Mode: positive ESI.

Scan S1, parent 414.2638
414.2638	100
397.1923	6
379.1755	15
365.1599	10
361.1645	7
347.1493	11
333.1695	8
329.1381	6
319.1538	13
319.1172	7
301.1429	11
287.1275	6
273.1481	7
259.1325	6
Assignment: Tentative composition C25H36NO4+. Elutes at 417 s.

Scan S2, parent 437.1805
437.1804	100	C22H29O9+ precursor
387.1388	27
359.1478	34	C20H23O6+ (C2H6O3 lost)
345.1324	30	C19H21O6+ (C3H8O3 lost)
341.1379	29	C20H21O5+ (C2H8O4 lost)
327.1227	34	C19H19O5+ (C3H10O4 lost)
313.1428	38	C19H21O4+ (C3H8O5 lost)
299.1273	31	C18H19O4+ (C4H10O5 lost)
271.1327	26	C17H19O3+ (C5H10O6 lost)
267.1375	28	C18H19O2+ (C4H10O7 lost)
253.1229	33	C17H17O2+ (C5H12O7 lost)
239.1073	28	C16H15O2+ (C6H14O7 lost)
211.1118	28	C15H15O+
109.0648	26	C7H9O+
Assignment: Ion C22H29O9+, likely [M+H]+ of C22H28O9; structure open. Elutes at 417 s.

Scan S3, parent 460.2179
425.1860	58
411.1685	66
393.1532	100	C20H25O8+ (CH9NO2 lost)
375.1413	53
365.1595	65	C19H25O7+ (C2H9NO3 lost)
361.1279	57	C19H21O7+ (C2H13NO3 lost)
347.1490	61	C19H23O6+ (C2H11NO4 lost)
333.1328	65	C18H21O6+ (C3H13NO4 lost)
315.1220	73	C18H19O5+ (C3H15NO5 lost)
305.1377	49
301.1060	41
287.1274	57
245.1169	43	C15H17O3+
231.1019	39	C14H15O3+
Assignment: Ion C21H34NO10+, likely [M+NH4]+ of C21H30O10; structure open. Elutes at 419 s.

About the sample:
Source given for the study: environmental samples
Instrument: Q Exactive
This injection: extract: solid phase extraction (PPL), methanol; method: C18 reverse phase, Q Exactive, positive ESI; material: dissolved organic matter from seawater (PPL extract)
Dataset: Lab ETNP 2017 and 2018
Tags: DOM, marine metabolomes
